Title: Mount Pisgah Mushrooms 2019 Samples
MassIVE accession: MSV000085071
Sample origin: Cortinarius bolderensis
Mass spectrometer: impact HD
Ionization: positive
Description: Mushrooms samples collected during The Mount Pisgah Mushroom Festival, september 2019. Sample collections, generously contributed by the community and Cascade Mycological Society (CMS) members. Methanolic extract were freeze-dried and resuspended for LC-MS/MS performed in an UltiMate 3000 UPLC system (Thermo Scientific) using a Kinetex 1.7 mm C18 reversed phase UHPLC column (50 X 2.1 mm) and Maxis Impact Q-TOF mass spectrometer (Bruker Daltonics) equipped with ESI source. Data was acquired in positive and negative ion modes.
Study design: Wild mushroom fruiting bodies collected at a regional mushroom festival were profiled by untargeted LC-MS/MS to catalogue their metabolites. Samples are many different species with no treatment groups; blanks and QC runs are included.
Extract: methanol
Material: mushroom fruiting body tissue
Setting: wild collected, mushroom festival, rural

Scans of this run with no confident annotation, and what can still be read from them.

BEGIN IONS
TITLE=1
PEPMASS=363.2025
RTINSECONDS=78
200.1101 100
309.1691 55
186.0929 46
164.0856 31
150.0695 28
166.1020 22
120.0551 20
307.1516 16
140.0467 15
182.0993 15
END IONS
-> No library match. No confident formula. Mass differences fit 3 H2O to 309.1691. Fragments with one fitting formula: 120.0551 C6H6N3+.

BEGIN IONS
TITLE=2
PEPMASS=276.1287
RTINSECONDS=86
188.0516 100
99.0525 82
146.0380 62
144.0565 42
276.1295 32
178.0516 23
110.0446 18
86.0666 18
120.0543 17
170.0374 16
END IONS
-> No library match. No confident formula.

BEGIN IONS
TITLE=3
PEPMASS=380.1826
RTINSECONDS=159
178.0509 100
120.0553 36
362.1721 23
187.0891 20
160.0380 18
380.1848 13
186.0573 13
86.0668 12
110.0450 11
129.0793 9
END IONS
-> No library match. No confident formula. Mass differences fit H2O to 362.1721. Fragments with one fitting formula: 120.0553 C6H6N3+.

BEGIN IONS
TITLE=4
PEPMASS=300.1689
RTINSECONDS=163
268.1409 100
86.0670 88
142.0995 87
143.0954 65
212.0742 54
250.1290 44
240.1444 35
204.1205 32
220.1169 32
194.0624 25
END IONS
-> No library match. No confident formula. Mass differences fit CH4O to 268.1409.

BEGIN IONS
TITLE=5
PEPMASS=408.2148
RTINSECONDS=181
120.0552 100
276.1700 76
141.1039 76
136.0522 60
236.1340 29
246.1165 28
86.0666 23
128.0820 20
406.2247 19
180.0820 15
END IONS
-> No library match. No confident formula. Fragments with one fitting formula: 120.0552 C6H6N3+.

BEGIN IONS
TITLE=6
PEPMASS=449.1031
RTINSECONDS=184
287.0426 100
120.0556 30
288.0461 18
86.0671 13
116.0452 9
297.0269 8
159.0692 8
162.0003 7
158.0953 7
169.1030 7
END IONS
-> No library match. No confident formula. Fragments with one fitting formula: 120.0556 C6H6N3+.

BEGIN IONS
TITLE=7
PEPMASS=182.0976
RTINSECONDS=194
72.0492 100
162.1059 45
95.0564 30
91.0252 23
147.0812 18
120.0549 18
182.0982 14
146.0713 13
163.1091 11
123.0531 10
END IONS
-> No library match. No confident formula.

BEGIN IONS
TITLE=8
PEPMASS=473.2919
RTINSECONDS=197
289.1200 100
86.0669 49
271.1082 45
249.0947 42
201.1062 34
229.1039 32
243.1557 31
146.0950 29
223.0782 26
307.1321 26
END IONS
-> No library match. No confident formula.

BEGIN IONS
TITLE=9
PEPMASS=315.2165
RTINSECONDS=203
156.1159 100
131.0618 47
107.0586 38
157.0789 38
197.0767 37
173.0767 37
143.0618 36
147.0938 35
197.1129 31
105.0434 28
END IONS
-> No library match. No confident formula.

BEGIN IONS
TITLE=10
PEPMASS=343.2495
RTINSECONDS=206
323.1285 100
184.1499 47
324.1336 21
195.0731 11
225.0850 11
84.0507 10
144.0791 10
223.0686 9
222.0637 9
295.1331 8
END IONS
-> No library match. No confident formula.

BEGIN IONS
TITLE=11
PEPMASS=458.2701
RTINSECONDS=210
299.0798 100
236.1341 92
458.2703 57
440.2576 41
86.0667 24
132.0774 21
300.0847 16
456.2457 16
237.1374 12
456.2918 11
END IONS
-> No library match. No confident formula. Mass differences fit H2O to 440.2576.

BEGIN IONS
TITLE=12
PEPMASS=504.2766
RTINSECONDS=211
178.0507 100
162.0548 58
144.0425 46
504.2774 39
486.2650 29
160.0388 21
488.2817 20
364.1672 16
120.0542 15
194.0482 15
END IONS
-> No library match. No confident formula. Mass differences fit H2O to 486.2650.

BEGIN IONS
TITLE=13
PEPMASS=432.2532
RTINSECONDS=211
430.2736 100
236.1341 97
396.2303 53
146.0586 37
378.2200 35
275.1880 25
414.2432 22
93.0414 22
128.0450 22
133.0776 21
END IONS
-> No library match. No confident formula. Mass differences fit H2O to 414.2432, 2 H2O to 396.2303, 3 H2O to 378.2200.

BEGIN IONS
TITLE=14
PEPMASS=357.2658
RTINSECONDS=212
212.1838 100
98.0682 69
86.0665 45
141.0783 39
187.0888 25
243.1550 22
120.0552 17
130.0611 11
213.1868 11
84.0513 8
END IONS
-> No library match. No confident formula. Fragments with one fitting formula: 120.0552 C6H6N3+.

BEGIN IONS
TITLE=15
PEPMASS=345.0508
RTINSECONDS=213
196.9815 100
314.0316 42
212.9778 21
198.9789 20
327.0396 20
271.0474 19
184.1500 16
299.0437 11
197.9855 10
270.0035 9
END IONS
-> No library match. No confident formula. Mass differences fit H2O to 327.0396, CH2O2 to 299.0437.
